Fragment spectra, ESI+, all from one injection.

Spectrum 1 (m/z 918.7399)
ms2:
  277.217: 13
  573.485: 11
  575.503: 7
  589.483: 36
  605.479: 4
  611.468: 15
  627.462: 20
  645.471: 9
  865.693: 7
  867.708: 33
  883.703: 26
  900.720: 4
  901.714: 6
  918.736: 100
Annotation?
Tentative composition C55H100NO9+. Retention 7.7 min.
Fragment ions: 277.217 C18H29O2+; 573.485 C37H65O4+; 575.503 C37H67O4+; 589.483 C37H65O5+; 605.479 C37H65O6+; 645.471 C39H65O7+; 865.693 C55H93O7+ (2 H2O + NH3 lost); 883.703 C55H95O8+ (H2O + NH3 lost); 901.714 C55H97O9+ (NH3 lost); 918.736 C55H100NO9+ (precursor)

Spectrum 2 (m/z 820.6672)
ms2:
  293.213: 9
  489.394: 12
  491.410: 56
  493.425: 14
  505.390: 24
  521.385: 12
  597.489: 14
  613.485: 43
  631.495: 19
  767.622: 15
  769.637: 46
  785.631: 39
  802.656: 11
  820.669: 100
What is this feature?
Tentative composition C49H90NO8+. Retention 7.7 min.
Fragment ions: 293.213 C18H29O3+; 489.394 C31H53O4+; 491.410 C31H55O4+; 493.425 C31H57O4+; 505.390 C31H53O5+; 521.385 C31H53O6+; 631.495 C39H67O6+ (C10H23NO2 lost); 767.622 C49H83O6+ (2 H2O + NH3 lost); 785.631 C49H85O7+ (H2O + NH3 lost); 802.656 C49H88NO7+ (H2O lost); 820.669 C49H90NO8+ (precursor)

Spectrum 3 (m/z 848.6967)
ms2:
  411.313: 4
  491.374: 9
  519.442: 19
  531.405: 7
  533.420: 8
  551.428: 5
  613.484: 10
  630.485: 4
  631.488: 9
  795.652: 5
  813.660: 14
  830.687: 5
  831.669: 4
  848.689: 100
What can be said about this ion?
Precursor loses NH3 to 831.669, H2O to 830.687, H2O + NH3 to 813.660. Retention 7.7 min.

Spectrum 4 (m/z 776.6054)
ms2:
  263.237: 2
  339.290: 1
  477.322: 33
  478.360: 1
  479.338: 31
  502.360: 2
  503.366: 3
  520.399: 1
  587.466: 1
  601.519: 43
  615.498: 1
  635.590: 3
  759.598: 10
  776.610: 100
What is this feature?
Tentative composition C46H82NO8+. Estimated probability 0.57. Retention 7.8 min.
Fragment ions: 263.237 C18H31O+; 477.322 C28H45O6+; 479.338 C28H47O6+; 601.519 C39H69O4+ (C7H13NO4 lost); 759.598 C46H81NO7+•; 776.610 C46H82NO8+ (precursor)

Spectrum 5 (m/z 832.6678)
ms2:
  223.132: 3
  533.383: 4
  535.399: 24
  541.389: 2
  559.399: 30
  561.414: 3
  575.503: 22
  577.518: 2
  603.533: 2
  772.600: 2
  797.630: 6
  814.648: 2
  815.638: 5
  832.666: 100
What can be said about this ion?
Tentatively the lipid HexCer 42:2;O2 (C48H91NO8, [M+Na]+). Another ion of the same compound would help confirm this. Estimated probability 0.50. Retention 7.8 min.
Fragment ions: 223.132 C13H19O3+; 533.383 C30H54NaO6+; 559.399 C32H56NaO6+; 561.414 C32H58NaO6+; 815.638 C48H88NaO8+ (NH3 lost); 832.666 C48H91NNaO8+ (precursor)

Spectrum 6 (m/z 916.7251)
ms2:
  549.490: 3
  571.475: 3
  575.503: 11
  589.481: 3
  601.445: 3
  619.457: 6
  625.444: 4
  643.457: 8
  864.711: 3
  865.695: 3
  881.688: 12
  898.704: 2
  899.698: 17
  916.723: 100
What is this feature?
Tentative composition C55H98NO9+. Retention 7.8 min.
Fragment ions: 549.490 C35H65O4+; 571.475 C37H63O4+; 575.503 C37H67O4+; 589.481 C37H65O5+; 601.445 C37H61O6+; 619.457 C37H63O7+; 643.457 C39H63O7+; 881.688 C55H93O8+ (H2O + NH3 lost); 899.698 C55H95O9+ (NH3 lost); 916.723 C55H98NO9+ (precursor)

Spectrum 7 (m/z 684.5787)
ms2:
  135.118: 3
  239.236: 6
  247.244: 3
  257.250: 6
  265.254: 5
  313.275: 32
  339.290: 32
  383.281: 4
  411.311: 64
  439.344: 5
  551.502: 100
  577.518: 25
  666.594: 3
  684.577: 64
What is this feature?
Tentative composition C40H78NO7+. Retention 7.8 min.
Fragment ions: 239.236 C16H31O+; 265.254 C18H33O+; 313.275 C19H37O3+; 339.290 C21H39O3+; 411.311 C24H43O5+; 439.344 C26H47O5+; 551.502 C35H67O4+ (C5H11NO3 lost); 577.518 C37H69O4+ (C3H9NO3 lost); 684.577 C40H78NO7+ (precursor)

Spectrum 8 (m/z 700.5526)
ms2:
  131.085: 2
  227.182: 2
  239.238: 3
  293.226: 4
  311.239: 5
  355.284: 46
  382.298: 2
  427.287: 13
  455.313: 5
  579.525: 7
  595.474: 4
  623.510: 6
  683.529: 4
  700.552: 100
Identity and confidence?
Tentative composition C43H74NO6+. Retention 7.8 min.
Fragment ions: 239.238 C16H31O+; 293.226 C22H29+; 311.239 C22H31O+; 355.284 C21H39O4+; 427.287 C27H39O4+; 595.474 C39H63O4+ (C4H11NO2 lost); 623.510 C37H69NO6+•; 683.529 C43H71O6+ (NH3 lost); 700.552 C43H74NO6+ (precursor)

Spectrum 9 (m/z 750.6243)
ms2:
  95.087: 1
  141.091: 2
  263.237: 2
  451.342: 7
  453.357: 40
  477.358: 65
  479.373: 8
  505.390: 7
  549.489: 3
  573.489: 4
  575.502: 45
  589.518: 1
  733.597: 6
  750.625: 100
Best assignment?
Tentative composition C45H84NO7+. Retention 7.9 min.
Fragment ions: 451.342 C27H47O5+; 453.357 C27H49O5+; 477.358 C29H49O5+; 479.373 C29H51O5+; 505.390 C31H53O5+; 549.489 C35H65O4+; 573.489 C37H65O4+ (C8H19NO3 lost); 575.502 C37H67O4+ (C8H17NO3 lost); 733.597 C45H81O7+ (NH3 lost); 750.625 C45H84NO7+ (precursor)

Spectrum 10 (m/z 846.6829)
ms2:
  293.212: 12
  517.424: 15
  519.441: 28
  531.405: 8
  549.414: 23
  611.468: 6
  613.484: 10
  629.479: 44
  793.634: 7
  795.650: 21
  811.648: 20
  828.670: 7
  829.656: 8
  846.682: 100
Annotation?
Tentative composition C51H92NO8+. Retention 7.9 min.
Fragment ions: 293.212 C18H29O3+; 517.424 C33H57O4+; 519.441 C33H59O4+; 531.405 C33H55O5+; 549.414 C33H57O6+; 613.484 C39H65O5+; 629.479 C39H65O6+; 793.634 C51H85O6+ (2 H2O + NH3 lost); 811.648 C51H87O7+ (H2O + NH3 lost); 828.670 C51H90NO7+ (H2O lost); 829.656 C51H89O8+ (NH3 lost); 846.682 C51H92NO8+ (precursor)

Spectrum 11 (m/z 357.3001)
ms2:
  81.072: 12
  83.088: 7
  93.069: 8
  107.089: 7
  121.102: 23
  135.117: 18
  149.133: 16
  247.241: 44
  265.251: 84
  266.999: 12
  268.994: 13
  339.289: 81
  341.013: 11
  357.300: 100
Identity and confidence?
Ion formula C21H41O4+; adduct and structure open. Likely class: Glycerolipids. A better scan would help confirm this. Estimated probability 0.93. Retention 7.9 min.
Fragment ions: 93.069 C7H9+; 121.102 C9H13+; 135.117 C10H15+; 149.133 C11H17+; 247.241 C18H31+ (C3H10O4 lost); 339.289 C21H39O3+ (H2O lost); 357.300 C21H41O4+ (precursor)

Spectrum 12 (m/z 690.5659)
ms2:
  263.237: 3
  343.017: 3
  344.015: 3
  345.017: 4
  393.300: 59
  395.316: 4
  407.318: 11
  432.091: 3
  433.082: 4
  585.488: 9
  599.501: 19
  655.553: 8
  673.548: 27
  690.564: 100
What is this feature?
Tentative composition C42H76NO6+. A better scan would help confirm this. Estimated probability 0.68. Retention 7.9 min.
Fragment ions: 263.237 C18H31O+; 393.300 C24H41O4+; 395.316 C24H43O4+; 407.318 C25H43O4+; 585.488 C38H65O4+ (C4H11NO2 lost); 599.501 C39H67O4+ (C3H9NO2 lost); 655.553 C42H73NO4+•; 690.564 C42H76NO6+ (precursor)

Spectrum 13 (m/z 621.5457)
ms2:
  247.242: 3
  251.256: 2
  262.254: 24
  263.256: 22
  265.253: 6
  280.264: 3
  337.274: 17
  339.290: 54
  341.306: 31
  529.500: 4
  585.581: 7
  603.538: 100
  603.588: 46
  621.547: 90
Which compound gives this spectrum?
Tentative composition C39H73O5+. Retention 8.0 min.
Fragment ions: 265.253 C18H33O+; 337.274 C21H37O3+; 339.290 C21H39O3+; 341.306 C21H41O3+; 529.500 C36H65O2+ (C3H8O3 lost); 603.538 C39H71O4+ (H2O lost); 621.547 C39H73O5+ (precursor)

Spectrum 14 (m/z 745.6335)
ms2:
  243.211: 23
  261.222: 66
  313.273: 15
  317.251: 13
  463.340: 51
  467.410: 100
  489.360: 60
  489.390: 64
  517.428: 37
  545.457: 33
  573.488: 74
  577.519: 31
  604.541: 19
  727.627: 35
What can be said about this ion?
Likely formula C47H84O6 ([M+H]+, ion C47H85O6+). Likely class: Glycerolipids. Estimated probability 0.88. Retention 8.0 min.
Fragment ions: 243.211 C18H27+; 261.222 C18H29O+; 313.273 C19H37O3+; 463.340 C28H47O5+; 467.410 C29H55O4+; 489.360 C30H49O5+; 517.428 C33H57O4+; 545.457 C35H61O4+; 573.488 C37H65O4+ (C10H20O2 lost); 577.519 C37H69O4+ (C10H16O2 lost); 604.541 C39H72O4+•; 727.627 C47H83O5+ (H2O lost)

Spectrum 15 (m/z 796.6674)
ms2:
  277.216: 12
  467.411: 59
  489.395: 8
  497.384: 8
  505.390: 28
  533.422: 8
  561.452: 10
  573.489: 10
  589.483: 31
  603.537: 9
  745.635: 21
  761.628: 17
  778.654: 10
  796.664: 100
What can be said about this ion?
Likely formula C47H89NO8 ([M+H]+, ion C47H90NO8+). A better scan would help confirm this. Estimated probability 0.89. Retention 8.0 min.
Fragment ions: 277.216 C18H29O2+; 467.411 C29H55O4+; 497.384 C29H53O6+; 603.537 C39H71O4+ (C8H19NO4 lost); 761.628 C47H85O7+ (H2O + NH3 lost); 778.654 C47H88NO7+ (H2O lost); 796.664 C47H90NO8+ (precursor)

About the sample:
Study organism: Homo sapiens/Rattus norvegicus
Method: QTOF positive mode
Dataset: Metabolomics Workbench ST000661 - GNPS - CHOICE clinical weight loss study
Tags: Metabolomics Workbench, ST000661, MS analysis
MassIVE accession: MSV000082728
